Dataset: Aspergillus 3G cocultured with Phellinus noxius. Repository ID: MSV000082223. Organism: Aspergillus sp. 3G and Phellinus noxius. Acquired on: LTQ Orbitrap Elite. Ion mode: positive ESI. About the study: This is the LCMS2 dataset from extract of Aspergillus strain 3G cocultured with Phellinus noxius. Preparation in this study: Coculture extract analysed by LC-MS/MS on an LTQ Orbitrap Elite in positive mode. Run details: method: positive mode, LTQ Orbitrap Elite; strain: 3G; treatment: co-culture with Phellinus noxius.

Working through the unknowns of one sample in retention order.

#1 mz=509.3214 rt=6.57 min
High (>25%): m/z 477.297 [C29H42NaO4+ (loss of CH4O)] 491.313 [C30H44NaO4+ (loss of H2O)]
Mid (5-25%): m/z 435.287 [C27H40NaO3+ (loss of C3H6O2)] 476.289 461.266 444.263 492.315
Low (<5%): m/z 494.300 479.277 421.272 479.314 449.304 445.271 292.108 433.233 369.167 447.290
Tentative composition C30H46NaO5+. Estimated probability 0.57.

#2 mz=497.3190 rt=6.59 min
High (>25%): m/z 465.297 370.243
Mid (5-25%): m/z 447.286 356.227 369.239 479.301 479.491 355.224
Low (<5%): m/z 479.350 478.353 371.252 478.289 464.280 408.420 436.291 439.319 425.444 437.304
Tentative composition C26H45N2O7+.

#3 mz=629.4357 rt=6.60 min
High (>25%): m/z 335.219 [C18H32NaO4+] 489.318 [C27H46NaO6+ (loss of C9H16O)] 317.208 [C18H30NaO3+] 529.349 [C30H50NaO6+ (loss of C6H12O)] 611.428 [C36H60NaO6+ (loss of H2O)]
Mid (5-25%): m/z 333.203 [C18H30NaO4+] 515.334 [C29H48NaO6+ (loss of C7H14O)] 334.207 503.334 [C28H48NaO6+ (loss of C8H14O)]
Low (<5%): m/z 629.436 [C36H62NaO7+ precursor] 318.212 610.419 457.328 474.380 593.415 545.343
Likely formula C36H62O7 ([M+Na]+, ion C36H62NaO7+). Estimated probability 0.87.

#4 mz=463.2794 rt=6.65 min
High (>25%): m/z 355.224 [C21H32NaO3+ (loss of C7H8O)]
Mid (5-25%): m/z 356.227
Likely formula C28H40O4 ([M+Na]+, ion C28H40NaO4+). Estimated probability 0.76.
Ranked candidates for C28H40O4 [M+Na]+: Jiangxienone, CC(C)C(C)C=CC(C)C1CCC2C(=CC(=O)OC3(C)CCC=CC3=O)C(=O)CCC21C: 0.48 | other: 0.52

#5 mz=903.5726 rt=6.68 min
High (>25%): m/z 463.282 [C28H40NaO4+] 464.285
Mid (5-25%): m/z 623.495 355.224 [C21H32NaO3+] 886.572 621.478 356.229 622.488
Low (<5%): m/z 625.505 886.094 677.459 787.602 701.134 731.598 795.689 359.062 749.727 890.699
Tentative composition C56H80NaO8+. Another ion of the same compound would help confirm this. Estimated probability 0.63.

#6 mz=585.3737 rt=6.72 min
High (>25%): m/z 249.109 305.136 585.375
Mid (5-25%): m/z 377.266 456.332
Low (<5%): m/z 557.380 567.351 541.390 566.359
Formula candidates: C33H54NaO7+, score 0.55. The first would be C33H54O7 as [M+Na]+. Assuming C33H54NaO7+: assigned ions: 557.380 C32H54NaO6+, 377.266 C21H38NaO4+, 305.136 C15H22NaO5+, 249.109 C12H18NaO4+. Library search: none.

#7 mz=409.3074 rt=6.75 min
High (>25%): m/z 284.177 [C19H24O2+•] 285.185 [C19H25O2+ (loss of C9H16)] 267.174 [C19H23O+ (loss of C9H18O)] 391.298 [C28H39O+ (loss of H2O)]
Mid (5-25%): m/z 283.169 [C19H23O2+ (loss of C9H18)] 365.284 [C26H37O+ (loss of C2H4O)] 227.143 [C16H19O+ (loss of C12H22O)] 351.268 [C25H35O+ (loss of C3H6O)] 265.159 [C19H21O+ (loss of C9H20O)] 249.164 [C19H21+ (loss of C9H20O2)] 201.128 [C14H17O+] 209.132 [C16H17+] 229.159 [C16H21O+ (loss of C12H20O)]
Low (<5%): m/z 307.206 [C22H27O+ (loss of C6H14O)] 266.166 223.148 [C17H19+ (loss of C11H22O2)] 195.117 373.290
Tentative composition C28H41O2+. A better scan would help confirm this. Estimated probability 0.77.

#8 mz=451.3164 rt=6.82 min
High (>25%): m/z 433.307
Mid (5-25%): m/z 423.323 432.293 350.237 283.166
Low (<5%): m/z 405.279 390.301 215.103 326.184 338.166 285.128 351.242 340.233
Neutral losses: H2O to 433.307, CO to 423.323. Formula candidates: C23H48O6P+, score 0.86. The first would be C23H47O6P as [M+H]+. Assuming C23H48O6P+: fragment formulas: 433.307 C23H46O5P+, 423.323 C22H48O5P+, 283.166 C12H28O5P+. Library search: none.
